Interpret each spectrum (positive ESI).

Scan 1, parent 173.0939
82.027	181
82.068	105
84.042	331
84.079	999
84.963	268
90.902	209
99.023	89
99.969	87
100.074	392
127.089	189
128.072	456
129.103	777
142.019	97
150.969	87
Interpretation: Precursor loses CH2O2 to 127.089. Main product ions: 129.103 C6H13N2O+, 128.072 C6H10NO2+, 127.089 C6H11N2O+. Ion formula probably C7H13N2O3+. RT 2.4 min.

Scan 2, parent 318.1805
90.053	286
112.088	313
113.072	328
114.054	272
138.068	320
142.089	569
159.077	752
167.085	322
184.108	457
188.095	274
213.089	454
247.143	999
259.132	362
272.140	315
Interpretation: Precursor loses C2H6O to 272.140. Low-mass fragments fit 113.072 C5H9N2O+. Ranked ion formulas (unconfirmed): C12H24N5O5+ 0.11. RT 2.5 min.

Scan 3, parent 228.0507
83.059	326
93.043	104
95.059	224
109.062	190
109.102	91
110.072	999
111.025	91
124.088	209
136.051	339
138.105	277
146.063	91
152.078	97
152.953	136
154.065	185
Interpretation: Not annotated. RT 2.5 min.

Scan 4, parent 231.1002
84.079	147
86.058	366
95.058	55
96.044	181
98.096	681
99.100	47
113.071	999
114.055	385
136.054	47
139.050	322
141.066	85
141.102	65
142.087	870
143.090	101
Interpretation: The ion is C9H15N2O5+. A better scan would help confirm this. Confidence 0.95. RT 2.5 min.

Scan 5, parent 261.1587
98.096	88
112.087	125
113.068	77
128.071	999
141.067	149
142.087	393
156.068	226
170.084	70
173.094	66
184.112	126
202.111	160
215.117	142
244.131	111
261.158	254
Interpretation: Precursor loses C2H6O to 215.117. Fragment formulas: 142.087 C7H12NO2+, 128.071 C6H10NO2+. C10H21N4O4+; most likely C10H20N4O4 as [M+H]+. No structure assigned. Confidence 0.89. RT 2.5 min.

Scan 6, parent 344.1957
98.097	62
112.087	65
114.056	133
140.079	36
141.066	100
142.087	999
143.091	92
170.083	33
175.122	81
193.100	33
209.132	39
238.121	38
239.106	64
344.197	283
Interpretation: Low-mass fragments fit 98.097 C6H12N+. Ranked ion formulas (unconfirmed): C19H26N3O3+ 0.30. RT 2.5 min.

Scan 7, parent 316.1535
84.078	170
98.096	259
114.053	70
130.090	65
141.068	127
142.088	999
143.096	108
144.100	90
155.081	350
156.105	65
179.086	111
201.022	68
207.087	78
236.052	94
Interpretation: Low-mass fragments fit 98.096 C6H12N+. RT 2.6 min.

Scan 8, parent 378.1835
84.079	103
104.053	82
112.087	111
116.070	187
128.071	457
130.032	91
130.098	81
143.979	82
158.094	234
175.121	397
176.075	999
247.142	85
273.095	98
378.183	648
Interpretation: Low-mass fragments fit 116.070 C5H10NO2+. Ranked ion formulas (unconfirmed): C19H28N3O3S+ 0.11. RT 2.6 min.

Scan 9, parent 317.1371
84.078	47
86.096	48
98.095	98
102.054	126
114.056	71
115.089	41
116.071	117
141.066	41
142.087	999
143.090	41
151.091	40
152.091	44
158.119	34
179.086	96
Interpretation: Low-mass fragments fit 116.071 C5H10NO2+, 114.056 C5H8NO2+, 102.054 C4H8NO2+. RT 2.7 min.

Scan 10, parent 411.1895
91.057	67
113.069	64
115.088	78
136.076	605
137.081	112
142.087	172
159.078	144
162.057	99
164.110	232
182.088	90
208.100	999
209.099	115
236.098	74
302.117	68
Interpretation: Low-mass fragments fit 115.088 C5H11N2O+. Ranked ion formulas (unconfirmed): C19H23N8O3+ 0.09. RT 2.8 min.

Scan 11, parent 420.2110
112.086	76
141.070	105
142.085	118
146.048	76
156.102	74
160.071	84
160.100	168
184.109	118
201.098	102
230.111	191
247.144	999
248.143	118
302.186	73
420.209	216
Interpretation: No annotation. RT 2.8 min.

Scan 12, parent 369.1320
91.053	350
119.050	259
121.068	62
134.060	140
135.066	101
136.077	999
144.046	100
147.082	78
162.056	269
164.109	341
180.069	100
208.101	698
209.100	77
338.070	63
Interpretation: Ranked ion formulas (unconfirmed): C13H25N2O8S+ 0.15. RT 2.8 min.

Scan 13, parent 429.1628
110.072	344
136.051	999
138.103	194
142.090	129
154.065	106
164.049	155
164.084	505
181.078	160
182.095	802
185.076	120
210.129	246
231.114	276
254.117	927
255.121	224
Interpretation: Ranked ion formulas (unconfirmed): C17H25N4O9+ 0.14. RT 3.0 min.

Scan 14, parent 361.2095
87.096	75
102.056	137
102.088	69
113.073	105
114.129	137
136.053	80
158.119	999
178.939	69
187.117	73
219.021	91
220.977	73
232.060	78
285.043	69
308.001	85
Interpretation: Low-mass fragments fit 114.129 C7H16N+, 113.073 C5H9N2O+, 102.056 C4H8NO2+. RT 3.0 min.

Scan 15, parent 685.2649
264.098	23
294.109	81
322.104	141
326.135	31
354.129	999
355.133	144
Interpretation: Ranked ion formulas (unconfirmed): C32H45O16+ 0.09. RT 3.2 min.

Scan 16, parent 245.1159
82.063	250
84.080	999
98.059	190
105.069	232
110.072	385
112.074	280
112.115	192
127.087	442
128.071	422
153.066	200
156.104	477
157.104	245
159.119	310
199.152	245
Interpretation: Ion formula probably C10H17N2O5+. A better scan would help confirm this. Confidence 0.88. RT 3.4 min.

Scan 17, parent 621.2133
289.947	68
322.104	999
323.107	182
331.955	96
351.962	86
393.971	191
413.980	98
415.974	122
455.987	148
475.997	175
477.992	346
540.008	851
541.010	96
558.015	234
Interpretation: Ion formula probably C34H34N2NaO8+. A better scan would help confirm this. Some main peaks are unassigned, so the spectrum may be mixed. RT 3.5 min.

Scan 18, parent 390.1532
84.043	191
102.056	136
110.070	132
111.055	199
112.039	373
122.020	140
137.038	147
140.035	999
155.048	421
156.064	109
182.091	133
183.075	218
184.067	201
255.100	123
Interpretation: Low-mass fragments fit 102.056 C4H8NO2+. RT 3.5 min.

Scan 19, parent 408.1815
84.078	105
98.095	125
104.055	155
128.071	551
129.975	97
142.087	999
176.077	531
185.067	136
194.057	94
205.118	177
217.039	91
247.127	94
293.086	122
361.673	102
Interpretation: Precursor loses C12H20O10 to 84.078. RT 3.6 min.

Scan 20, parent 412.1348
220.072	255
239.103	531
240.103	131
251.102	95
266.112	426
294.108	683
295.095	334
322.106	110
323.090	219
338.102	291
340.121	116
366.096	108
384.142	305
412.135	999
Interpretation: Precursor loses CO to 384.142, C2H6O to 366.096. RT 3.6 min.

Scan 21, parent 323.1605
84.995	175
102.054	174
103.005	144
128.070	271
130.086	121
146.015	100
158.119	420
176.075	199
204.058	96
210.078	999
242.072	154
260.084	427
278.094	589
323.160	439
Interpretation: Not annotated. RT 3.7 min.

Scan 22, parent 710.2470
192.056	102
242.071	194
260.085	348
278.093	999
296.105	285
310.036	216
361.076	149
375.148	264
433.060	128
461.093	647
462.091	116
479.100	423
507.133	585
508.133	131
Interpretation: Ranked ion formulas (unconfirmed): C36H40NO14+ 0.14. RT 3.8 min.

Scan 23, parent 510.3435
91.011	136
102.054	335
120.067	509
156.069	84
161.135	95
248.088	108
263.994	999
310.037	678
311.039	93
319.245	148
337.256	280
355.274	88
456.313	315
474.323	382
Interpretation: Precursor loses 2 H2O to 474.323, 3 H2O to 456.313. Fragment formulas: 474.323 C28H44NO5+, 120.067 C4H10NO3+. C28H48NO7+; most likely C28H47NO7 as [M+H]+. No structure assigned. RT 3.8 min.

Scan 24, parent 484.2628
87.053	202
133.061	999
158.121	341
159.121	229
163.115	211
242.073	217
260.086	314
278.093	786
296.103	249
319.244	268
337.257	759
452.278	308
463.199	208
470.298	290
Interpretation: Low-mass fragments fit 158.121 C8H16NO2+. RT 3.8 min.

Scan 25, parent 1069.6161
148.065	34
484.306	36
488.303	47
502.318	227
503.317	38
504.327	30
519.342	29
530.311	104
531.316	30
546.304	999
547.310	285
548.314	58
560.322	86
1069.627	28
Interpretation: The ion is C56H90N2NaO16+. Some main peaks are unassigned, so the spectrum may be mixed. RT 4.0 min.

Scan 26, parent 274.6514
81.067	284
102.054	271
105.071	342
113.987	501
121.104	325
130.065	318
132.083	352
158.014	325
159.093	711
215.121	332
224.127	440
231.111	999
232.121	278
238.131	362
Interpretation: Unknown. RT 4.1 min.

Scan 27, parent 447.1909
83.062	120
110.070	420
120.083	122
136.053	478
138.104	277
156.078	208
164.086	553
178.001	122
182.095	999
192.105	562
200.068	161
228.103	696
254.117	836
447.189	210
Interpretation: Low-mass fragments fit 83.062 C4H7N2+. RT 4.2 min.

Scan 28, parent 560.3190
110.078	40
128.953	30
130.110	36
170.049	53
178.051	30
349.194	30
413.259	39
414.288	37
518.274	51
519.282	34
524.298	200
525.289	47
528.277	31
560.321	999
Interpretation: Precursor loses H2O + NH3 to 525.289, 2 H2O to 524.298, C3H6 to 518.274. Likely Glu-CA, CC(CCC(=O)NC(CCC(=O)O)C(=O)O)C1CCC2C3C(O)CC4CC(O)CCC4(C)C3CC(O)C12C or a close isomer (C29H47NO8, [M+Na]+). Class: Steroids and steroid derivatives. A better scan would help confirm this. Confidence 0.78. RT 4.4 min.
Chance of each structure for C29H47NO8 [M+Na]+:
- 0.17 Glu-CA, CC(CCC(=O)NC(CCC(=O)O)C(=O)O)C1CCC2C3C(O)CC4CC(O)CCC4(C)C3CC(O)C12C
- 0.09 CC(CCC(=O)NC(CCC(=O)O)C(=O)O)C1C(O)CC2C3C(O)CC4CC(O)CCC4(C)C3CCC21C (in silico)
- 0.74 none of these

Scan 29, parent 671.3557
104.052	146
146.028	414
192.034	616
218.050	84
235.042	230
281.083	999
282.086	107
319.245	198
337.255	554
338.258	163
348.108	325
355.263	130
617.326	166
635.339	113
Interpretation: Precursor loses 2 H2O to 635.339, 3 H2O to 617.326. RT 4.4 min.

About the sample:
Instrument: maXis
Sample: run type: standard; method: maXis Q-ToF LC-MS/MS; material: synthetic conjugated bile acid mixture (bile acids CA, CDCA, DCA, HDCA, UDCA, muricholic acids with amino acids)
Title: Synthetic Conjugated Bile Acid Mixtures qtof
